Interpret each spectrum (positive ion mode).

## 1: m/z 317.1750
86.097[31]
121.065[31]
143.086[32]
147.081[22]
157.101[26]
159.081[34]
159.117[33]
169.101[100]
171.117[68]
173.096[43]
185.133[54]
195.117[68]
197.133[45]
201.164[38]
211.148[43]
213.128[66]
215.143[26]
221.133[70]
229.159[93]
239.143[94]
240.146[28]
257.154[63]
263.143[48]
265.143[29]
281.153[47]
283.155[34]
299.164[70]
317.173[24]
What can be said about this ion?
Losses from the precursor: H2O to 299.164, C2H4O2 to 257.154, C5H8O4 to 185.133, C6H10O4 to 171.117. Low-mass fragments fit 171.117 C13H15+, 169.101 C13H13+, 159.117 C12H15+, 157.101 C12H13+, 143.086 C11H11+, 121.065 C8H9O+, 86.097 C5H12N+. Possible markers: 86.097 (leucine or isoleucine immonium). Observed at 2.4 min.

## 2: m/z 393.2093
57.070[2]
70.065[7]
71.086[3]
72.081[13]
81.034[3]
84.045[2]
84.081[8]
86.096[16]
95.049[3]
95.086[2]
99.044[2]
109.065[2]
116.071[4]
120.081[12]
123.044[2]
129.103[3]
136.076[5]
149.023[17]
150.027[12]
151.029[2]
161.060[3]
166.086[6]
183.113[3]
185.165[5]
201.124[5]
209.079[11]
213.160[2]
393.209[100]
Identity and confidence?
Low-mass fragments fit 136.076 C8H10NO+, 129.103 C6H13N2O+, 123.044 C7H7O2+, 120.081 C8H10N+, 116.071 C5H10NO2+, 109.065 C7H9O+, 99.044 C5H7O2+, 95.086 C7H11+, 95.049 C6H7O+, 86.096 C5H12N+, 84.081 C5H10N+, 84.045 C4H6NO+, 81.034 C5H5O+, 72.081 C4H10N+, 71.086 C5H11+, 70.065 C4H8N+, 57.070 C4H9+. Possible markers: 136.076 (tyrosine immonium), 120.081 (phenylalanine immonium), 86.096 (leucine or isoleucine immonium). Observed at 2.4 min.

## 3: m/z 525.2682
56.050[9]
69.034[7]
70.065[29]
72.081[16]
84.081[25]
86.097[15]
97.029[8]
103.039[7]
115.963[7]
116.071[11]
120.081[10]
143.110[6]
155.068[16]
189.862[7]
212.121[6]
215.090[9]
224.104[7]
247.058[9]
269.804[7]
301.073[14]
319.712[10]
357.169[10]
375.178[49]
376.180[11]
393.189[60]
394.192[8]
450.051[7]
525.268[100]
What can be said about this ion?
Low-mass fragments fit 120.081 C8H10N+, 116.071 C5H10NO2+, 103.039 C4H7O3+, 97.029 C5H5O2+, 86.097 C5H12N+, 84.081 C5H10N+, 72.081 C4H10N+, 70.065 C4H8N+, 69.034 C4H5O+. Possible markers: 120.081 (phenylalanine immonium), 86.097 (leucine or isoleucine immonium), 84.081 (lysine or pipecolate immonium). Observed at 2.4 min.

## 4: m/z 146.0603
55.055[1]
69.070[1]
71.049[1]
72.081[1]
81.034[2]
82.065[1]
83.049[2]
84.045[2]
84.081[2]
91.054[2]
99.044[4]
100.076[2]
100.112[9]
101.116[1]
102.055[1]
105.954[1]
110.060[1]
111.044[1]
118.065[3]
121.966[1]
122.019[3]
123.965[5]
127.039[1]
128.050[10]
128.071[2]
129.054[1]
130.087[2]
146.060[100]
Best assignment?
Tentative composition C9H8NO+. Observed at 2.4 min.

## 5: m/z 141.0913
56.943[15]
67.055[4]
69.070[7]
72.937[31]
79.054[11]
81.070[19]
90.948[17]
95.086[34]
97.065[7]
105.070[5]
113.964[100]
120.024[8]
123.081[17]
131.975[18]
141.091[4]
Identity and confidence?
Tentative composition C8H13O2+. This scan alone may not settle the call. Some main peaks are unassigned, so the spectrum may be mixed. Observed at 2.4 min.

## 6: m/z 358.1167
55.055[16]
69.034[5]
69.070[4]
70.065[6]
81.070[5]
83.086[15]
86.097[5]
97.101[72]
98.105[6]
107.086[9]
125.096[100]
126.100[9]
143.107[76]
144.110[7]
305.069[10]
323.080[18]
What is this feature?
Tentative composition C12H24NO9S+. Another ion of the same compound would help confirm this. Observed at 2.5 min.
Peaks: m/z 323.080 C12H19O8S+ (loss of H2O + NH3); m/z 305.069 C12H17O7S+ (loss of 2 H2O + NH3); m/z 143.107 C8H15O2+; m/z 125.096 C8H13O+; m/z 107.086 C8H11+; m/z 97.101 C7H13+; m/z 83.086 C6H11+; m/z 81.070 C6H9+; m/z 69.070 C5H9+; m/z 69.034 C4H5O+; m/z 55.055 C4H7+

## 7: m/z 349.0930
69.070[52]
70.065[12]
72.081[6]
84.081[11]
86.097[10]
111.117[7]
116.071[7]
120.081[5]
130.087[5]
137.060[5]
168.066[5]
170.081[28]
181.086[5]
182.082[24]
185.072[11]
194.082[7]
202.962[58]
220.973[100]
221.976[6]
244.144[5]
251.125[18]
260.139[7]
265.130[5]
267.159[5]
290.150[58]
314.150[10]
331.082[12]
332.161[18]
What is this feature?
Tentative composition C15H19ClN2NaO4+. Another ion of the same compound would help confirm this. Observed at 2.5 min.
Peaks: m/z 331.082 C15H17ClN2NaO3+ (loss of H2O); m/z 220.973 C7H3ClN2NaO3+; m/z 194.082 C10H12NO3+; m/z 185.072 C11H9N2O+; m/z 182.082 C9H12NO3+; m/z 181.086 C10H13O3+; m/z 170.081 C8H12NO3+; m/z 168.066 C8H10NO3+; m/z 137.060 C8H9O2+; m/z 130.087 C6H12NO2+; m/z 120.081 C8H10N+; m/z 116.071 C5H10NO2+; m/z 111.117 C8H15+; m/z 86.097 C5H12N+; m/z 84.081 C5H10N+; m/z 72.081 C4H10N+; m/z 70.065 C4H8N+; m/z 69.070 C5H9+

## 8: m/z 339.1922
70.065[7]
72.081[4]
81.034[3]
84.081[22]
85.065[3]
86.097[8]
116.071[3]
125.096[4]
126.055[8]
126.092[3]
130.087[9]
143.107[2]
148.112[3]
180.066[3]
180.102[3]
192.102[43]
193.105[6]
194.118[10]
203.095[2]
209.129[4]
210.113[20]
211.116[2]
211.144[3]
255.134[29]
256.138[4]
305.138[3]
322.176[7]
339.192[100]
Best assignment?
Tentative composition C17H27N2O5+. Observed at 2.5 min.
Peaks: m/z 339.192 precursor; m/z 255.134 C12H19N2O4+ (loss of C5H8O); m/z 211.144 C11H19N2O2+; m/z 210.113 C11H16NO3+; m/z 209.129 C11H17N2O2+; m/z 194.118 C11H16NO2+; m/z 192.102 C11H14NO2+; m/z 180.102 C10H14NO2+; m/z 180.066 C9H10NO3+; m/z 148.112 C10H14N+; m/z 143.107 C8H15O2+; m/z 130.087 C6H12NO2+; m/z 126.092 C7H12NO+; m/z 126.055 C6H8NO2+; m/z 125.096 C8H13O+; m/z 116.071 C5H10NO2+; m/z 86.097 C5H12N+; m/z 85.065 C5H9O+; m/z 84.081 C5H10N+; m/z 81.034 C5H5O+; m/z 72.081 C4H10N+; m/z 70.065 C4H8N+

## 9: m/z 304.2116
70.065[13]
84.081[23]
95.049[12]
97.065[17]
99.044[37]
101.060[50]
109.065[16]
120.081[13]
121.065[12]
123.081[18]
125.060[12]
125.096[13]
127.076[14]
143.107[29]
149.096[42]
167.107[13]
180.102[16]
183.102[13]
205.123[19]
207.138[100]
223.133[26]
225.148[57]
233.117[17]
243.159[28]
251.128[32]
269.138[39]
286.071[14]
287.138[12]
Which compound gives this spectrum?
Tentative composition C15H30NO5+. Observed at 2.5 min.
Peaks: m/z 243.159 C13H23O4+ (loss of C2H7NO); m/z 225.148 C13H21O3+ (loss of C2H9NO2); m/z 223.133 C13H19O3+ (loss of C2H11NO2); m/z 207.138 C13H19O2+ (loss of C2H11NO3); m/z 205.123 C13H17O2+ (loss of C2H13NO3); m/z 167.107 C10H15O2+; m/z 149.096 C10H13O+; m/z 143.107 C8H15O2+; m/z 127.076 C7H11O2+; m/z 125.096 C8H13O+; m/z 125.060 C7H9O2+; m/z 123.081 C8H11O+; m/z 121.065 C8H9O+; m/z 109.065 C7H9O+; m/z 101.060 C5H9O2+; m/z 99.044 C5H7O2+; m/z 97.065 C6H9O+; m/z 95.049 C6H7O+

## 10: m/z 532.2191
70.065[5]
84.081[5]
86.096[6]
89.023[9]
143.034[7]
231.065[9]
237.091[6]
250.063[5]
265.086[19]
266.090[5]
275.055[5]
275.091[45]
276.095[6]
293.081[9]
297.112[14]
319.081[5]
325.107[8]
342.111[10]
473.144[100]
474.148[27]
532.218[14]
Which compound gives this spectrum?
Low-mass fragments fit 143.034 C6H7O4+, 89.023 C3H5O3+, 86.096 C5H12N+, 70.065 C4H8N+. Observed at 2.5 min.

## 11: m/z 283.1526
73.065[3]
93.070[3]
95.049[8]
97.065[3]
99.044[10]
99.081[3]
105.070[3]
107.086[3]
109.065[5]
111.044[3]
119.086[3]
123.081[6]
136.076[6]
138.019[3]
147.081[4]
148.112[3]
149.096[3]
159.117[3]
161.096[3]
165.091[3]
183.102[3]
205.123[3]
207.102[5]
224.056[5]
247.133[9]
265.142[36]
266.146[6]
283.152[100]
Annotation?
Losses from the precursor: H2O to 265.142. Low-mass fragments fit 165.091 C10H13O2+, 161.096 C11H13O+, 159.117 C12H15+, 149.096 C10H13O+, 148.112 C10H14N+, 136.076 C8H10NO+, 123.081 C8H11O+, 119.086 C9H11+, 111.044 C6H7O2+, 109.065 C7H9O+, 107.086 C8H11+, 105.070 C8H9+, 99.081 C6H11O+, 99.044 C5H7O2+, 97.065 C6H9O+, 95.049 C6H7O+, 93.070 C7H9+, 73.065 C4H9O+. Possible markers: 136.076 (tyrosine immonium). Observed at 2.5 min.

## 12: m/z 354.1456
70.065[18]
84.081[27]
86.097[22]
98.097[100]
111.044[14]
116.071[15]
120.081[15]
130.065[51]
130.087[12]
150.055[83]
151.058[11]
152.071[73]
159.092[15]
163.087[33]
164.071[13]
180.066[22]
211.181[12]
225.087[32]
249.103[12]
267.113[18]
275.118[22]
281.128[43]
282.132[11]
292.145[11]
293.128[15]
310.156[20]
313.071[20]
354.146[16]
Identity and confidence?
Tentative composition C19H20N3O4+. Observed at 2.5 min.
Possible structures for C19H19N3O4 [M+H]+ (probability): 0.44 Cc1ncc(CO)c(C2NC(C(=O)O)Cc3c2[nH]c2ccccc32)c1O; 0.56 other
Peaks: m/z 354.146 precursor; m/z 310.156 C18H20N3O2+ (loss of CO2); m/z 293.128 C18H17N2O2+ (loss of CH3NO2); m/z 292.145 C18H18N3O+ (loss of CH2O3); m/z 281.128 C17H17N2O2+ (loss of C2H3NO2); m/z 275.118 C18H15N2O+ (loss of CH5NO3); m/z 267.113 C16H15N2O2+ (loss of C3H5NO2); m/z 249.103 C16H13N2O+; m/z 225.087 C10H13N2O4+; m/z 180.066 C9H10NO3+; m/z 164.071 C9H10NO2+; m/z 163.087 C9H11N2O+; m/z 159.092 C10H11N2+; m/z 152.071 C8H10NO2+; m/z 150.055 C8H8NO2+; m/z 130.087 C6H12NO2+; m/z 130.065 C9H8N+; m/z 120.081 C8H10N+; m/z 116.071 C5H10NO2+; m/z 111.044 C6H7O2+; m/z 98.097 C6H12N+; m/z 86.097 C5H12N+; m/z 84.081 C5H10N+; m/z 70.065 C4H8N+

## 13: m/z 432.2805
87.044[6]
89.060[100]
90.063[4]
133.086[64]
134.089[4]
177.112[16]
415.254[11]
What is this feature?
[M+NH4]+ of C18H38O10, probably Nonaethylene glycol, OCCOCCOCCOCCOCCOCCOCCOCCOCCO. Class: Organooxygen compounds. Observed at 2.5 min.
Possible structures for C18H38O10 [M+NH4]+ (probability): 0.88 Nonaethylene glycol, OCCOCCOCCOCCOCCOCCOCCOCCOCCO; 0.12 other
Peaks: m/z 415.254 C18H39O10+ (loss of NH3); m/z 177.112 C8H17O4+; m/z 133.086 C6H13O3+; m/z 89.060 C4H9O2+; m/z 87.044 C4H7O2+

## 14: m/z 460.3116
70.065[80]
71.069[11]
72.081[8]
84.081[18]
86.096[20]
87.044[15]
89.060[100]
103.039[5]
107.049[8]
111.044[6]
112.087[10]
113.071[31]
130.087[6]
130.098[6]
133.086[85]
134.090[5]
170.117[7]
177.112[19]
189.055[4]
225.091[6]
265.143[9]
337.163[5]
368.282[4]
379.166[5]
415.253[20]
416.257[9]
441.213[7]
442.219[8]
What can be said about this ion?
Tentative composition C20H46NO10+. Class: Organooxygen compounds. Observed at 2.5 min.
Peaks: m/z 415.253 C18H39O10+ (loss of C2H7N); m/z 189.055 C11H9O3+; m/z 177.112 C8H17O4+; m/z 170.117 C9H16NO2+; m/z 133.086 C6H13O3+; m/z 111.044 C6H7O2+; m/z 107.049 C7H7O+; m/z 103.039 C4H7O3+; m/z 89.060 C4H9O2+; m/z 87.044 C4H7O2+

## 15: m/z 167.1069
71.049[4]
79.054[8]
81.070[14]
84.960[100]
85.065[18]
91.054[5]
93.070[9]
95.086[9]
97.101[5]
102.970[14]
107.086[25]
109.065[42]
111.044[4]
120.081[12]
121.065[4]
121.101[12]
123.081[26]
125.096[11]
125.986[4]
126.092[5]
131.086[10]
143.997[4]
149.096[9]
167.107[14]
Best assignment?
Losses from the precursor: 2 H2O to 131.086, C2H2O to 125.096, CH2O2 to 121.101, C2H4O2 to 107.086. Low-mass fragments fit 149.096 C10H13O+, 125.096 C8H13O+, 123.081 C8H11O+, 121.101 C9H13+, 120.081 C8H10N+, 109.065 C7H9O+, 107.086 C8H11+, 95.086 C7H11+, 93.070 C7H9+, 91.054 C7H7+, 85.065 C5H9O+, 81.070 C6H9+, 79.054 C6H7+. Observed at 2.5 min.

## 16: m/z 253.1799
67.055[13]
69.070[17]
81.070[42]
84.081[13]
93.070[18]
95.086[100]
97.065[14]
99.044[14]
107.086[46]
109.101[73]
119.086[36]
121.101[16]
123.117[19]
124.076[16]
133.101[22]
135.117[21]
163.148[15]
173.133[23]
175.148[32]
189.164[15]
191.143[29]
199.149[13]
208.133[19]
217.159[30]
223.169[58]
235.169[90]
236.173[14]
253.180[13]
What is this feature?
Losses from the precursor: H2O to 235.169, CH2O to 223.169, 2 H2O to 217.159, CH2O2 + H2O to 189.164. Low-mass fragments fit 163.148 C12H19+, 135.117 C10H15+, 133.101 C10H13+, 123.117 C9H15+, 121.101 C9H13+, 119.086 C9H11+, 109.101 C8H13+, 107.086 C8H11+, 99.044 C5H7O2+, 97.065 C6H9O+, 95.086 C7H11+, 93.070 C7H9+, 81.070 C6H9+, 69.070 C5H9+, 67.055 C5H7+. Observed at 2.5 min.

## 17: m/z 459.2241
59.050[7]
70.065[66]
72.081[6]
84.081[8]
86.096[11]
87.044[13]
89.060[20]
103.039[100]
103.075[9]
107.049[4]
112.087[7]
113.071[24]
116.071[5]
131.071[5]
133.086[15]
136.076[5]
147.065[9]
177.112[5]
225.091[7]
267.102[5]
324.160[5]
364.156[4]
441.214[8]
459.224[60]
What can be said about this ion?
Tentative composition C23H31N4O6+. This scan alone may not settle the call. Observed at 2.5 min.
Peaks: m/z 459.224 precursor; m/z 441.214 C23H29N4O5+ (loss of H2O); m/z 324.160 C20H22NO3+; m/z 267.102 C17H15O3+; m/z 225.091 C15H13O2+; m/z 147.065 C6H11O4+; m/z 136.076 C8H10NO+; m/z 131.071 C6H11O3+; m/z 116.071 C5H10NO2+; m/z 113.071 C5H9N2O+; m/z 112.087 C5H10N3+; m/z 107.049 C7H7O+; m/z 103.075 C5H11O2+; m/z 103.039 C4H7O3+; m/z 87.044 C4H7O2+; m/z 86.096 C5H12N+; m/z 84.081 C5H10N+; m/z 72.081 C4H10N+; m/z 70.065 C4H8N+; m/z 59.050 C3H7O+

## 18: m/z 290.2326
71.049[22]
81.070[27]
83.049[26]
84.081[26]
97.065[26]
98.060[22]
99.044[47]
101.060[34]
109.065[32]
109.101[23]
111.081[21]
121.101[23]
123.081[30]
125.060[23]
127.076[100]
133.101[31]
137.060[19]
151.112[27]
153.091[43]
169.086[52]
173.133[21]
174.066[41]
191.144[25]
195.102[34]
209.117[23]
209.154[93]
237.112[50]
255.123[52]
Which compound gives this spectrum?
Tentative composition C15H32NO4+. Observed at 2.5 min.
Peaks: m/z 209.154 C13H21O2+ (loss of C2H11NO2); m/z 191.144 C13H19O+ (loss of C2H13NO3); m/z 173.133 C13H17+; m/z 153.091 C9H13O2+; m/z 151.112 C10H15O+; m/z 137.060 C8H9O2+; m/z 133.101 C10H13+; m/z 127.076 C7H11O2+; m/z 125.060 C7H9O2+; m/z 123.081 C8H11O+; m/z 121.101 C9H13+; m/z 111.081 C7H11O+; m/z 109.101 C8H13+; m/z 109.065 C7H9O+; m/z 101.060 C5H9O2+; m/z 99.044 C5H7O2+; m/z 97.065 C6H9O+; m/z 83.049 C5H7O+; m/z 81.070 C6H9+; m/z 71.049 C4H7O+

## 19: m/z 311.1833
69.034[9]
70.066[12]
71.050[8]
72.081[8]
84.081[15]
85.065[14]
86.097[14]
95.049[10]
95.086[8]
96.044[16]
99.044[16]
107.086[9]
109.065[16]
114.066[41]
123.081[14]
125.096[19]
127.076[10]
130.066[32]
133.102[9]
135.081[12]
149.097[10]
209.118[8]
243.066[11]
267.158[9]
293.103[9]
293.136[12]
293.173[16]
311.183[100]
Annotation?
Formula candidates: C13H23N6O3+ (score 0.40, explains 86%). Losses from the precursor: H2O to 293.173. Low-mass fragments fit 133.102 C10H13+, 130.066 C9H8N+, 127.076 C7H11O2+, 125.096 C8H13O+, 114.066 C4H8N3O+, 109.065 C7H9O+, 107.086 C8H11+, 99.044 C5H7O2+, 96.044 C5H6NO+, 95.086 C7H11+, 95.049 C6H7O+, 86.097 C5H12N+, 85.065 C5H9O+, 84.081 C5H10N+, 72.081 C4H10N+, 71.050 C4H7O+, 70.066 C4H8N+, 69.034 C4H5O+. Possible markers: 130.066 (indole methylene), 86.097 (leucine or isoleucine immonium), 84.081 (lysine or pipecolate immonium). Observed at 2.6 min.

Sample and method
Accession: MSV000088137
